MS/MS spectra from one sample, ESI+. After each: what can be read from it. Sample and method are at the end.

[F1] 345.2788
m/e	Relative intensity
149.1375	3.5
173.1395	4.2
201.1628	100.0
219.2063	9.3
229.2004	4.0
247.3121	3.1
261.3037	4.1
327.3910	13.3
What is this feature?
The ion is C23H37O2+. A better scan would help confirm this. Retention time: 1784 s.
Fragment ions: 201.1628 = C15H21+

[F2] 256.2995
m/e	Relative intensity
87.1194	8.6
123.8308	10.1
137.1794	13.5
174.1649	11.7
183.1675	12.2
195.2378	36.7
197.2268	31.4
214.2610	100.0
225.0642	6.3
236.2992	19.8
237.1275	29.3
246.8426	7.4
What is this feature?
Best ion formula, uncertain: C17H38N+. Some main peaks are unassigned, so the spectrum may be mixed. Retention time: 1790 s.

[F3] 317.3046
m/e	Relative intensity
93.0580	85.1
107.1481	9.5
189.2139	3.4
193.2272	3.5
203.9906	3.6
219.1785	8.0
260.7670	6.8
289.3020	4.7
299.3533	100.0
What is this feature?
Best ion formula, uncertain: C19H41O3+. A better scan would help confirm this. Some main peaks are unassigned, so the spectrum may be mixed. Retention time: 1794 s.

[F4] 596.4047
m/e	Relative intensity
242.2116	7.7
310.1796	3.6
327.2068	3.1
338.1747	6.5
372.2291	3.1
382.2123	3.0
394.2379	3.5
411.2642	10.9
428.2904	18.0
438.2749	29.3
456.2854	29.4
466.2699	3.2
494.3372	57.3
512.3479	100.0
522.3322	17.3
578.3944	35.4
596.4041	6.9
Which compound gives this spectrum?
Neutral losses: H2O to 578.3944. Tentative formulas, best first: C33H59NO6P+ (100% of fragment height); C35H54N3O5+ (100% of fragment height). Top candidate: [M+H]+ of C33H58NO6P. If C33H59NO6P+: main product ions: 578.3944 C33H57NO5P+, 522.3322 C29H49NO5P+, 512.3479 C28H51NO5P+, 494.3372 C28H49NO4P+, 456.2854 C24H43NO5P+, 438.2749 C24H41NO4P+, 428.2904 C23H43NO4P+, 411.2642 C23H40O4P+, 338.1747 C14H29NO6P+, 242.2116 C14H28NO2+. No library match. Retention time: 1786 s.

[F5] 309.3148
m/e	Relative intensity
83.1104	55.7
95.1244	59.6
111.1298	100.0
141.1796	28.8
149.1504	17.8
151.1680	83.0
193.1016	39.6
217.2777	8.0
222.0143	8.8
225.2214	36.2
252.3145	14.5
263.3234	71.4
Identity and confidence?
The ion is C21H41O+. A better scan would help confirm this. Some main peaks are unassigned, so the spectrum may be mixed. Retention time: 1782 s.

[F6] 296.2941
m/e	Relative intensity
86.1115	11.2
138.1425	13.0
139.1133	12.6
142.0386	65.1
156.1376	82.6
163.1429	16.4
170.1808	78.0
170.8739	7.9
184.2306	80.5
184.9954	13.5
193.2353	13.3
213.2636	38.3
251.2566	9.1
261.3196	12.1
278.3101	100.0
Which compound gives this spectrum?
The ion is C19H38NO+. A better scan would help confirm this. Some main peaks are unassigned, so the spectrum may be mixed. Retention time: 1786 s.

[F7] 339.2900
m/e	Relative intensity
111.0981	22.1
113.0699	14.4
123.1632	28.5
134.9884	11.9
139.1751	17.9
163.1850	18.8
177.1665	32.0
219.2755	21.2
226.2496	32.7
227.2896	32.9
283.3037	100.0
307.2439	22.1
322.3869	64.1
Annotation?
The ion is C21H39O3+. A better scan would help confirm this. Retention time: 1789 s.

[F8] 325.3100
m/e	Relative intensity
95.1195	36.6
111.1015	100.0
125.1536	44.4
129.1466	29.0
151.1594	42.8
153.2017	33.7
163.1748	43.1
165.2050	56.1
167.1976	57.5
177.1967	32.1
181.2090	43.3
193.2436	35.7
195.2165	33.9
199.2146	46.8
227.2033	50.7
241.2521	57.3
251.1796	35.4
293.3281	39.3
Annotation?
The ion is C21H41O2+. A better scan would help confirm this. Some main peaks are unassigned, so the spectrum may be mixed. Retention time: 1792 s.

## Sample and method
Species: Homo sapiens
MS platform: LTQ Orbitrap Velos
Preparation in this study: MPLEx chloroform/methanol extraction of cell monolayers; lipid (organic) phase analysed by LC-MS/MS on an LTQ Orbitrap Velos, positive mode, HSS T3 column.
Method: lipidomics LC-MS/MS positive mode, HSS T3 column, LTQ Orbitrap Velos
Treatment: icMERS-CoV infection
Material: primary human airway epithelial cells
Time: 12 h
Project: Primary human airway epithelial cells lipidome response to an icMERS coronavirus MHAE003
